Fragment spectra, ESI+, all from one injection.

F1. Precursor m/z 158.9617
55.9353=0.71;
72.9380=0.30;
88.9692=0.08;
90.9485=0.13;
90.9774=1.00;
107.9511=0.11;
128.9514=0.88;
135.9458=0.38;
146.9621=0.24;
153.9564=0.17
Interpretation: Reads as inorganic or metal-containing ion. RT 0.2 min.

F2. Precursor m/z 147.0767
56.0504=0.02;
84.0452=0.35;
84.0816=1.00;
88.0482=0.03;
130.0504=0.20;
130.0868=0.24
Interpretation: Ion formula C5H11N2O3+; adduct and structure open. RT 0.3 min.

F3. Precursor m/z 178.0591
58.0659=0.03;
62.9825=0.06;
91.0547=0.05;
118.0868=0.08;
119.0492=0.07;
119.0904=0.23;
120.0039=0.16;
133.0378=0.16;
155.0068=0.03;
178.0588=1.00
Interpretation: Best ion formula, uncertain: C6H9N3NaO2+. RT 0.3 min.

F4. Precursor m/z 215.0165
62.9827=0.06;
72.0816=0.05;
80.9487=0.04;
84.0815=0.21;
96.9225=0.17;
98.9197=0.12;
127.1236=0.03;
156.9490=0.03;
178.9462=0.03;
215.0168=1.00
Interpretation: Reads as inorganic or metal-containing ion. RT 0.4 min.

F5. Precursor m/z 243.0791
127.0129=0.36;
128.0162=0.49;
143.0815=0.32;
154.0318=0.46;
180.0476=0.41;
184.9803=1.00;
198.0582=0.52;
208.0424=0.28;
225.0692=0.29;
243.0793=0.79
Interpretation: Probably not a sample metabolite as such: iron adduct ion, FeC9H19N2O2+. RT 0.5 min.

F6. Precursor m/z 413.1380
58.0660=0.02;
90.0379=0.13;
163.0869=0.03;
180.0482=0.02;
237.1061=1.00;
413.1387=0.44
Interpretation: C18H25N2O7S+; most likely C18H24N2O7S as [M+H]+. No structure assigned. RT 0.5 min.
Chance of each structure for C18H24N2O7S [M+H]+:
  0.28 Cc1cc(OC2OC(C(=O)O)C(O)C(O)C2O)cc(C)c1NC1=NCCCS1
  0.26 Cc1ccc(OC2OC(C(=O)O)C(O)C(O)C2O)c(C)c1NC1=NCCCS1
  0.46 other
Assigned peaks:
  90.0379 C3H8NS+
  237.1061 C12H17N2OS+ (loss of C6H8O6)
  413.1387 precursor

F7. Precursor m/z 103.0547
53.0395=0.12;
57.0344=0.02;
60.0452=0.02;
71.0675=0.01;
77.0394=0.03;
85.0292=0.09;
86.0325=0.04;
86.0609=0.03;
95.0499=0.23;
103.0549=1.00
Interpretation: Ion formula C8H7+; adduct and structure open. This scan alone may not settle the call. RT 0.5 min.

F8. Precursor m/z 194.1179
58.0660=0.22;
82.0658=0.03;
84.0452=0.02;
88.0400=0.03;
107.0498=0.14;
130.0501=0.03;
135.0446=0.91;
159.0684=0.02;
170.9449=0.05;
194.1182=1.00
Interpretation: C11H16NO2+; most likely C11H16NO2 as [M]+. No structure assigned. RT 0.5 min.
Chance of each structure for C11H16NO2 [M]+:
  0.57 (4-carboxyphenyl)methyl-trimethylazanium, C[N+](C)(C)Cc1ccc(C(=O)O)cc1
  0.06 (3-carboxyphenyl)methyl-trimethylazanium, C[N+](C)(C)Cc1cccc(C(=O)O)c1
  0.37 other
Assigned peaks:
  58.0660 C3H8N+ (loss of C8H8O2)
  107.0498 C7H7O+ (loss of C4H9NO)
  135.0446 C8H7O2+ (loss of C3H9N)
  194.1182 precursor

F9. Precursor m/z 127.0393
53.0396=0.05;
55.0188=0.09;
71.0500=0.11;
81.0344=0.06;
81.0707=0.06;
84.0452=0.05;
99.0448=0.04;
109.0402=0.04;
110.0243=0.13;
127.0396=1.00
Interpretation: Ion formula C6H7O3+; adduct and structure open. RT 0.6 min.
Assigned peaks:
  53.0396 C4H5+ (loss of C2H2O3)
  55.0188 C3H3O+ (loss of C3H4O2)
  71.0500 C4H7O+ (loss of C2O2)
  81.0344 C5H5O+ (loss of CH2O2)
  99.0448 C5H7O2+ (loss of CO)
  127.0396 precursor

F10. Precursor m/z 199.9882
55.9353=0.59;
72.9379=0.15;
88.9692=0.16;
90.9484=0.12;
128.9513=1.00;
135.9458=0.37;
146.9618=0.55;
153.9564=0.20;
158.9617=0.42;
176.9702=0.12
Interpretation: Reads as inorganic or metal-containing ion. RT 0.6 min.

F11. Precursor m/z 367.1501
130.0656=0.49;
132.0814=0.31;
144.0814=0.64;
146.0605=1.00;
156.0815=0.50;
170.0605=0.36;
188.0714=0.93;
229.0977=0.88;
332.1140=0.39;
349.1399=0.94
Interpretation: [M+H]+ of C17H22N2O7; best candidate, uncertain: 1-beta-D-Glucopyranosyl-L-tryptophan, NC(Cc1cn(C2OC(CO)C(O)C(O)C2O)c2ccccc12)C(=O)O. RT 0.6 min.
Chance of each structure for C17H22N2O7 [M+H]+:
  0.69 1-beta-D-Glucopyranosyl-L-tryptophan, NC(Cc1cn(C2OC(CO)C(O)C(O)C2O)c2ccccc12)C(=O)O
  0.09 Tryptophan 2-C-mannoside, NC(Cc1c(C2OC(CO)C(O)C(O)C2O)[nH]c2ccccc12)C(=O)O
  0.22 other
Assigned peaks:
  130.0656 C9H8N+
  132.0814 C9H10N+
  144.0814 C10H10N+
  146.0605 C9H8NO+
  156.0815 C11H10N+
  170.0605 C11H8NO+ (loss of C6H15NO6)
  188.0714 C11H10NO2+ (loss of C6H13NO5)
  229.0977 C13H13N2O2+ (loss of C4H10O5)
  332.1140 C17H18NO6+ (loss of H2O + NH3)

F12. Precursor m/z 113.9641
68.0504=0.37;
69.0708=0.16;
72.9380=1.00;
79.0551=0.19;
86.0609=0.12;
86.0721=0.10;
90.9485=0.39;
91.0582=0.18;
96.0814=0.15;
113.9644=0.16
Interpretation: Probably not a sample metabolite as such: iron adduct ion, FeC2H4NO+. RT 0.7 min.

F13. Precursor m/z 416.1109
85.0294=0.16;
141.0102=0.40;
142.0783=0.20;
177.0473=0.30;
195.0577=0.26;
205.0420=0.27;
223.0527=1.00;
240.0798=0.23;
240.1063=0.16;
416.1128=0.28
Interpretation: C18H23ClNO8+; most likely C18H22ClNO8 as [M+H]+. No structure assigned. This scan alone may not settle the call. RT 0.7 min.
Chance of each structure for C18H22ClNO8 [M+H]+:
  0.14 NC1(c2ccccc2Cl)CCCC(OC2OC(C(=O)O)C(O)C(O)C2O)C1=O (in silico)
  0.86 other
Assigned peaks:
  85.0294 C4H5O2+
  141.0102 C7H6ClO+
  142.0783 C11H10+•
  177.0473 C11H10Cl+
  195.0577 C11H12ClO+
  205.0420 C12H10ClO+
  223.0527 C12H12ClO2+ (loss of C6H11NO6)
  240.0798 C12H15ClNO2+ (loss of C6H8O6)
  416.1128 precursor

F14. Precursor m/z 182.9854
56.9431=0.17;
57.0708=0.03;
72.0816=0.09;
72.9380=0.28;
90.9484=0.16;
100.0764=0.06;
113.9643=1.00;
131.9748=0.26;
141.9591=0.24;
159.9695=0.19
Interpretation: Reads as inorganic or metal-containing ion. RT 0.7 min.

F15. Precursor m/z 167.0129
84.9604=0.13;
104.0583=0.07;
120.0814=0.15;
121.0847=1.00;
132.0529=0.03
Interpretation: Reads as inorganic or metal-containing ion. This scan alone may not settle the call. RT 0.7 min.

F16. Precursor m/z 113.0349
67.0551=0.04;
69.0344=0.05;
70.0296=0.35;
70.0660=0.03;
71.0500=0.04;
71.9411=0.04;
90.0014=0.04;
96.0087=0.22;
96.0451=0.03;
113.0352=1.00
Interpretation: [M+H]+ of C4H4N2O2, probably Uracil, O=c1cc[nH]c(=O)[nH]1. RT 0.7 min.
Chance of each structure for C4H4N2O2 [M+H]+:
  0.78 Uracil, O=c1cc[nH]c(=O)[nH]1
  0.22 other
Assigned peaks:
  70.0296 C3H4NO+ (loss of HNCO)
  96.0087 C4H2NO2+ (loss of NH3)
  113.0352 precursor

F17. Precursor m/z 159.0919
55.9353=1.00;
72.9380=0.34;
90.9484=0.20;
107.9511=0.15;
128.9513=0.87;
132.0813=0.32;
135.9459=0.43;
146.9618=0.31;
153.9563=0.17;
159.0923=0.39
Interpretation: Reads as inorganic or metal-containing ion. RT 0.7 min.

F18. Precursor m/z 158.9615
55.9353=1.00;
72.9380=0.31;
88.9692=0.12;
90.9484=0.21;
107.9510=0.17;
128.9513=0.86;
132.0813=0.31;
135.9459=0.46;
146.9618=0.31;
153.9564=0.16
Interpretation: Reads as inorganic or metal-containing ion. RT 0.7 min.

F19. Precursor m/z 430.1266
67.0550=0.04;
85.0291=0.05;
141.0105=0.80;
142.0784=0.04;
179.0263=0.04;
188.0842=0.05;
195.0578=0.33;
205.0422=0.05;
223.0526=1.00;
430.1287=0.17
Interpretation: Ranked ion formulas (unconfirmed): C19H25ClNO8+ 0.21. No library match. RT 0.7 min.

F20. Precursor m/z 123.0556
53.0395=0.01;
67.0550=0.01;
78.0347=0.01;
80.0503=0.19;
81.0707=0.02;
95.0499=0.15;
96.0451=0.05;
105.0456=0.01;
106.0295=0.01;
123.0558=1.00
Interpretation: [M+H]+ of C6H6N2O; a weak lead is Nicotinamide, NC(=O)c1cccnc1 or something close to it. RT 0.8 min.
Chance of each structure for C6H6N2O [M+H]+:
  0.48 Nicotinamide, NC(=O)c1cccnc1
  0.52 other
Assigned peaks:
  53.0395 C4H5+ (loss of C2H2N2O)
  67.0550 C5H7+ (loss of CN2O)
  80.0503 C5H6N+ (loss of HNCO)
  96.0451 C5H6NO+ (loss of HCN)
  106.0295 C6H4NO+ (loss of NH3)
  123.0558 precursor

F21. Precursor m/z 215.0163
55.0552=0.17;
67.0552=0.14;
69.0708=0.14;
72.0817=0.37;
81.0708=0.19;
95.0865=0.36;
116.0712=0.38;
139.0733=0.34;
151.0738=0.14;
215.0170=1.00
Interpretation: No confident formula. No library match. RT 0.8 min.

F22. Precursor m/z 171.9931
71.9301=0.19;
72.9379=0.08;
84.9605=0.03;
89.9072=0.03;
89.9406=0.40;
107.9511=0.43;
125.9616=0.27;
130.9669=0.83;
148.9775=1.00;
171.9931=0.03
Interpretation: Reads as inorganic or metal-containing ion. RT 0.8 min.

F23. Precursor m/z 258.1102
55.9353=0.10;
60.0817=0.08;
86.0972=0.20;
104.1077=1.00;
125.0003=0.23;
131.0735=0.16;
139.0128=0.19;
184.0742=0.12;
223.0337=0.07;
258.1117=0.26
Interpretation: By mass alone: 104.1077 C5H14NO+, 86.0972 C5H12N+, 60.0817 C3H10N+. Possible markers: 104.1077 (choline). Ranked ion formulas (unconfirmed): C8H21NO6P+ 0.35. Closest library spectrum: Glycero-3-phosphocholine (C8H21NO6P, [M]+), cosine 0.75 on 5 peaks; too weak to name it. RT 0.8 min.

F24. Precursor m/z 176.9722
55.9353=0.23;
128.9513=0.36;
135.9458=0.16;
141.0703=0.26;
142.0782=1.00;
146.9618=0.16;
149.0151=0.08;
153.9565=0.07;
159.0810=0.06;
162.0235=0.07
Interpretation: Reads as inorganic or metal-containing ion. RT 0.8 min.

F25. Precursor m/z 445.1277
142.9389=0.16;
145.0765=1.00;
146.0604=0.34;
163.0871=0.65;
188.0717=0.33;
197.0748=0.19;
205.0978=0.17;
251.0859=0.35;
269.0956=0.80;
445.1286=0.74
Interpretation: By mass alone: 145.0765 C9H9N2+. No confident formula. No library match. RT 0.8 min.

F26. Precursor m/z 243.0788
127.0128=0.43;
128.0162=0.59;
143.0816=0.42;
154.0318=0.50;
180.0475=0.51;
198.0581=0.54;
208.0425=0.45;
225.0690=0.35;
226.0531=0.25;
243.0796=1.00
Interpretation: Probably not a sample metabolite as such: iron adduct ion, FeC9H19N2O2+. RT 0.8 min.

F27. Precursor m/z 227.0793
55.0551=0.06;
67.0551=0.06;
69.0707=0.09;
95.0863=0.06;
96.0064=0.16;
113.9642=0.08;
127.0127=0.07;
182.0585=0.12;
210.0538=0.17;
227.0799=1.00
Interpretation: [M+Na]+ of C11H12N2O2, probably Tryptophan, NC(Cc1c[nH]c2ccccc12)C(=O)O. RT 0.8 min.
Chance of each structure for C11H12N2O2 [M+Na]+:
  0.76 Tryptophan, NC(Cc1c[nH]c2ccccc12)C(=O)O
  0.24 other
Assigned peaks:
  55.0551 C4H7+ (loss of C7H5N2NaO2)
  67.0551 C5H7+ (loss of C6H5N2NaO2)
  69.0707 C5H9+ (loss of C6H3N2NaO2)
  95.0863 C7H11+ (loss of C4HN2NaO2)
  96.0064 C2H3NNaO2+ (loss of C9H9N)
  182.0585 C10H9NNaO+ (loss of CH3NO)
  210.0538 C11H9NNaO2+ (loss of NH3)
  227.0799 precursor

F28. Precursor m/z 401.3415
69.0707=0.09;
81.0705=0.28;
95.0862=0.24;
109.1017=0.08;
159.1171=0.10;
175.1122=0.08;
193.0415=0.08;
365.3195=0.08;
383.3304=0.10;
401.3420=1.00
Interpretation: Likely 7-Oxocholesterol, CC(C)CCCC(C)C1CCC2C3C(=O)C=C4CC(O)CCC4(C)C3CCC12C or a close isomer (C27H44O2, [M+H]+). RT 0.8 min.
Chance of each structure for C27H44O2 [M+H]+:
  0.31 7-Oxocholesterol, CC(C)CCCC(C)C1CCC2C3C(=O)C=C4CC(O)CCC4(C)C3CCC12C
  0.06 CC(C)CCCC(C)C1CCC2C3C(=O)C4OC45CCCCC5(C)C3CCC12C
  0.04 7-Dehydrocholesterol 5,6-oxide, CC(C)CCCC(C)C1CCC2C3=CC4OC45CC(O)CCC5(C)C3CCC21C
  0.59 other
Assigned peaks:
  69.0707 C5H9+
  81.0705 C6H9+
  95.0862 C7H11+
  109.1017 C8H13+
  159.1171 C12H15+
  175.1122 C12H15O+
  401.3420 precursor

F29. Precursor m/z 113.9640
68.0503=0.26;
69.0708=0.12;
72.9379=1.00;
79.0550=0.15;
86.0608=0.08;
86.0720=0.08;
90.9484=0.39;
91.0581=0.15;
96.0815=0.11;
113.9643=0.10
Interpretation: Probably not a sample metabolite as such: iron adduct ion, FeC2H4NO+. RT 0.9 min.

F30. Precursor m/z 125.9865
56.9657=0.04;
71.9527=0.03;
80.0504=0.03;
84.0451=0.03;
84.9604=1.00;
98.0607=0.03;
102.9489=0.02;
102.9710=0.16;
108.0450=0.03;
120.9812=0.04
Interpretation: Probably not a sample metabolite as such: calcium adduct ion, CaC3H4NO2+. RT 0.9 min.

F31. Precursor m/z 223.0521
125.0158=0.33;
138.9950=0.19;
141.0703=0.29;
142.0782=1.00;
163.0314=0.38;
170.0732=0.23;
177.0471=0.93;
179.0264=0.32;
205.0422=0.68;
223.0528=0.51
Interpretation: C12H12ClO2+; most likely C12H11ClO2 as [M+H]+. No structure assigned. RT 0.9 min.
Chance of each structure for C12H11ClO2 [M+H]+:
  0.06 4-(4-chlorophenyl)cyclohexane-1,2-dione, O=C1CCC(c2ccc(Cl)cc2)CC1=O
  0.05 2-(4-chlorophenyl)-4-methyl-2,3-dihydropyran-6-one, CC1=CC(=O)OC(c2ccc(Cl)cc2)C1
  0.89 other
Assigned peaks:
  125.0158 C7H6Cl+ (loss of C5H6O2)
  138.9950 C7H4ClO+ (loss of C5H8O)
  141.0703 C11H9+ (loss of CH3ClO2)
  142.0782 C11H10+•
  163.0314 C10H8Cl+ (loss of C2H4O2)
  170.0732 C12H10O+•
  177.0471 C11H10Cl+ (loss of CH2O2)
  179.0264 C10H8ClO+ (loss of C2H4O)
  205.0422 C12H10ClO+ (loss of H2O)
  223.0528 precursor

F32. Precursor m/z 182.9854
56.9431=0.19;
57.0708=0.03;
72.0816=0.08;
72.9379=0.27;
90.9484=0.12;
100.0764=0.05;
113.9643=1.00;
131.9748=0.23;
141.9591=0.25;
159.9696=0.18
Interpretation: Reads as inorganic or metal-containing ion. RT 0.9 min.

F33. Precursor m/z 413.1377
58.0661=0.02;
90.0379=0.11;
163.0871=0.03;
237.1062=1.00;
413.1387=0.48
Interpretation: C18H25N2O7S+; most likely C18H24N2O7S as [M+H]+. No structure assigned. RT 0.9 min.
Chance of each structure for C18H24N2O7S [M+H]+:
  0.28 Cc1cc(OC2OC(C(=O)O)C(O)C(O)C2O)cc(C)c1NC1=NCCCS1
  0.26 Cc1ccc(OC2OC(C(=O)O)C(O)C(O)C2O)c(C)c1NC1=NCCCS1
  0.46 other
Assigned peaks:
  90.0379 C3H8NS+
  237.1062 C12H17N2OS+ (loss of C6H8O6)
  413.1387 precursor

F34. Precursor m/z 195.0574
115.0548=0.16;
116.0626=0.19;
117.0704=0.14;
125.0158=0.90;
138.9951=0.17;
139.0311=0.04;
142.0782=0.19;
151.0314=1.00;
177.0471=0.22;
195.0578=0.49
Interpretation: Best ion formula, uncertain: C11H12ClO+. May be an in-source fragment. RT 0.9 min.
Assigned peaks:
  115.0548 C9H7+ (loss of C2H5ClO)
  116.0626 C9H8+•
  117.0704 C9H9+ (loss of C2H3ClO)
  125.0158 C7H6Cl+ (loss of C4H6O)
  138.9951 C7H4ClO+ (loss of C4H8)
  142.0782 C11H10+•
  151.0314 C9H8Cl+ (loss of C2H4O)
  177.0471 C11H10Cl+ (loss of H2O)
  195.0578 precursor

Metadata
Species: Mus musculus
Mass spectrometer: Q Exactive Plus
Latitude and longitude as deposited: 35.19 N, 97.44 W
Health: influenza
Extract: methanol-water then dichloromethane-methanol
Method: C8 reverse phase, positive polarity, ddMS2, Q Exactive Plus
Material: plasma
Treatment: influenza A virus infection
Project: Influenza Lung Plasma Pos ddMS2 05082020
